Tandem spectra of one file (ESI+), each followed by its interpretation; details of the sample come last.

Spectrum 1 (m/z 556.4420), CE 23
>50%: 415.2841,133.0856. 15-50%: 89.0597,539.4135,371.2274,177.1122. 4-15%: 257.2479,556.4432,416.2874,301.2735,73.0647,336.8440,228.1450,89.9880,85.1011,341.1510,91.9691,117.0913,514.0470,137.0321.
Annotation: Composition C28H62NO9+; not identified further. The spectrum may be mixed. It comes off at 4.6 min.
Annotated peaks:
  73.0647 C4H9O+
  85.1011 C6H13+
  89.0597 C4H9O2+
  117.0913 C6H13O2+
  133.0856 C6H13O3+
  177.1122 C8H17O4+
  257.2479 C16H33O2+
  301.2735 C18H37O3+
  371.2274 C16H35O9+ loss of C12H27N
  556.4432 C28H62NO9+ precursor

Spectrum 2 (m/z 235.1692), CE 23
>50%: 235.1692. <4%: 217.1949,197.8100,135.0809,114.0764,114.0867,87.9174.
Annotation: Composition C15H23O2+; not identified further. A better scan would help confirm this. It comes off at 4.6 min.

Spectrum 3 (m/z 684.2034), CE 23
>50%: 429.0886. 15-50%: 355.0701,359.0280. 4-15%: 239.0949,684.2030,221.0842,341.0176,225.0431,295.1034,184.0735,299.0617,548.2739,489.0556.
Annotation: Likely siloxane background ion. It comes off at 4.6 min.

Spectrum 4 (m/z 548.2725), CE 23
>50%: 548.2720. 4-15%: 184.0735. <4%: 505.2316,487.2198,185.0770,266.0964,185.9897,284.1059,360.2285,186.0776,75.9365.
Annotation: Composition C27H44NNaO7P+; not identified further. Likely class: Glycerophospholipids. A better scan would help confirm this. It comes off at 4.6 min.
Annotated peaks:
  266.0964 C20H12N+
  284.1059 C20H14NO+
  360.2285 C22H32O4+•
  505.2316 C25H39NaO7P+ loss of C2H5N
  548.2720 C27H44NNaO7P+ precursor

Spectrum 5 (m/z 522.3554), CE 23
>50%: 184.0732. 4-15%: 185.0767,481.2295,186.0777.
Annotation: Composition C26H53NO7P+; not identified further. Likely class: Glycerophospholipids. A better scan would help confirm this. It comes off at 4.7 min.
Annotated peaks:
  184.0732 C5H15NO4P+

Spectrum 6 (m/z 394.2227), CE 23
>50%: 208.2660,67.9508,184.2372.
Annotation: Tentative composition C21H32NO6+. A better scan would help confirm this. Much of the strong signal is not assigned to this ion. It comes off at 4.7 min.

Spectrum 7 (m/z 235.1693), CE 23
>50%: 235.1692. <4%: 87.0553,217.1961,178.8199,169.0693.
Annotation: Tentative composition C15H23O2+. A better scan would help confirm this. It comes off at 4.7 min.

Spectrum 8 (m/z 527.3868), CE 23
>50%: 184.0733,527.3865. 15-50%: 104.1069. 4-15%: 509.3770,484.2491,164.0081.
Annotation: Neutral losses: H2O to 509.3770. Formula candidates: C29H55N2O4S+, score 0.19. It comes off at 4.7 min.

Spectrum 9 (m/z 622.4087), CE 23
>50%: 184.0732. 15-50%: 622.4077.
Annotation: Tentatively the lipid PC 23:1;O (C31H60NO9P, [M+H]+). It comes off at 4.6 min.
Annotated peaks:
  184.0732 C5H15NO4P+
  622.4077 C31H61NO9P+ precursor

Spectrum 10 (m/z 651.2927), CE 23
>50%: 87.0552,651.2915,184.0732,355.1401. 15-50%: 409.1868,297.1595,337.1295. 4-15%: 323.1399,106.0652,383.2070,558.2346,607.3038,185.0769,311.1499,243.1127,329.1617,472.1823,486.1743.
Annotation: Not annotated. It comes off at 4.8 min.

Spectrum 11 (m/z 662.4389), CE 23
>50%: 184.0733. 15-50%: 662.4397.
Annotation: Tentative composition C34H65NO9P+. It comes off at 4.7 min.
Annotated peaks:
  184.0733 C5H15NO4P+
  662.4397 C34H65NO9P+ precursor

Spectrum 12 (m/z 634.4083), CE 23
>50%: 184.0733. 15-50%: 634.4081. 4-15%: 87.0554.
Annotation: Probably PS 26:0, C32H62NO10P, as [M+H-H2O]+. A better scan would help confirm this. It comes off at 4.7 min.
Annotated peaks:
  184.0733 C5H15NO4P+
  634.4081 C32H61NO9P+ precursor

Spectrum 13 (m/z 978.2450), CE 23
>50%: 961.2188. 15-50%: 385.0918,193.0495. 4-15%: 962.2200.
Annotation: Likely O=C1OCCOC(=O)c2ccc(cc2)C(=O)OCCOC(=O)c2ccc(cc2)C(=O)OCCOC(=O)c2ccc(cc2)C(=O)OCCOC(=O)c2ccc(cc2)C(=O)OCCOC(=O)c2ccc1cc2 (C50H40O20, [M+NH4]+). It comes off at 4.7 min.
Chance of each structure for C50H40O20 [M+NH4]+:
  O=C1OCCOC(=O)c2ccc(cc2)C(=O)OCCOC(=O)c2ccc(cc2)C(=O)OCCOC(=O)c2ccc(cc2)C(=O)OCCOC(=O)c2ccc(cc2)C(=O)OCCOC(=O)c2ccc1cc2: 0.80
  none of these: 0.20
Annotated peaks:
  193.0495 C10H9O4+
  385.0918 C20H17O8+
  961.2188 C50H41O20+ loss of NH3

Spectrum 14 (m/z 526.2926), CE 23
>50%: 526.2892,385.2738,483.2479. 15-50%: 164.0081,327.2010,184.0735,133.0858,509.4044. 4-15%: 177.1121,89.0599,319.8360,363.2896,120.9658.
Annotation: Tentative composition C25H46NNaO7P+. It comes off at 4.5 min.
Annotated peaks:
  164.0081 C2H8NNaO4P+
  363.2896 C23H39O3+ loss of C2H7NNaO4P
  483.2479 C23H41NaO7P+ loss of C2H5N
  526.2892 C25H46NNaO7P+ precursor

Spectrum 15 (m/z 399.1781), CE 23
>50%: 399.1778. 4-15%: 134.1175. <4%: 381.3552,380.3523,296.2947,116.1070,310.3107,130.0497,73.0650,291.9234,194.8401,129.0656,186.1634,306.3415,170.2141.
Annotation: Tentative composition C21H28NaO6+. This ion alone may not settle the call. It comes off at 4.7 min.

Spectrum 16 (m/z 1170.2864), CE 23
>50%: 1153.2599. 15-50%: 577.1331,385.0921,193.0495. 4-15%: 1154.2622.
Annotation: [M+NH4]+ of C60H48O24; best candidate, uncertain: O=C1OCCOC(=O)c2ccc(cc2)C(=O)OCCOC(=O)c2ccc(cc2)C(=O)OCCOC(=O)c2ccc(cc2)C(=O)OCCOC(=O)c2ccc(cc2)C(=O)OCCOC(=O)c2ccc(cc2)C(=O)OCCOC(=O)c2ccc1cc2. It comes off at 4.6 min.
Chance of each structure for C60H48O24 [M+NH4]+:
  O=C1OCCOC(=O)c2ccc(cc2)C(=O)OCCOC(=O)c2ccc(cc2)C(=O)OCCOC(=O)c2ccc(cc2)C(=O)OCCOC(=O)c2ccc(cc2)C(=O)OCCOC(=O)c2ccc(cc2)C(=O)OCCOC(=O)c2ccc1cc2: 0.67
  none of these: 0.33
Annotated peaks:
  193.0495 C10H9O4+
  385.0921 C20H17O8+
  1153.2599 C60H49O24+ loss of NH3

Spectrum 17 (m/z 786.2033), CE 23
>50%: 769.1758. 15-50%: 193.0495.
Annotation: Likely O=C1OCCOC(=O)c2ccc(cc2)C(=O)OCCOC(=O)c2ccc(cc2)C(=O)OCCOC(=O)c2ccc(cc2)C(=O)OCCOC(=O)c2ccc1cc2 (C40H32O16, [M+NH4]+). It comes off at 4.6 min.
Chance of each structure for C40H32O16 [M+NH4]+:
  O=C1OCCOC(=O)c2ccc(cc2)C(=O)OCCOC(=O)c2ccc(cc2)C(=O)OCCOC(=O)c2ccc(cc2)C(=O)OCCOC(=O)c2ccc1cc2: 0.72
  none of these: 0.28
Annotated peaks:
  193.0495 C10H9O4+
  769.1758 C40H33O16+ loss of NH3

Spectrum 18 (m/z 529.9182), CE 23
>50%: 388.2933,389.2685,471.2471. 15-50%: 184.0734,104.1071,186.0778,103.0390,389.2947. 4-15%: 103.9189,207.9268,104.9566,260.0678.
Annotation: Unknown. The spectrum may be mixed. It comes off at 4.6 min.

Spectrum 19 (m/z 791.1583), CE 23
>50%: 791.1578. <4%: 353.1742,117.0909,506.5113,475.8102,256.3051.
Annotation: Tentative composition C40H32NaO16+. This ion alone may not settle the call. It comes off at 4.7 min.

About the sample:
Sample origin: Homo sapiens
Acquired on: Thermo Orbitrap Exploris 240
Preparation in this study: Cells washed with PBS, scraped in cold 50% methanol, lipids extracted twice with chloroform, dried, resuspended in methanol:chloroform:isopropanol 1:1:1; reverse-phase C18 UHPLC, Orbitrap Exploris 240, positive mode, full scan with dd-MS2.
Run details: strain: HFF-hTERT fibroblasts; time: 48 hours post infection; treatment: HCMV infection (TB40/E-GFP); material: cultured fibroblast cells
Data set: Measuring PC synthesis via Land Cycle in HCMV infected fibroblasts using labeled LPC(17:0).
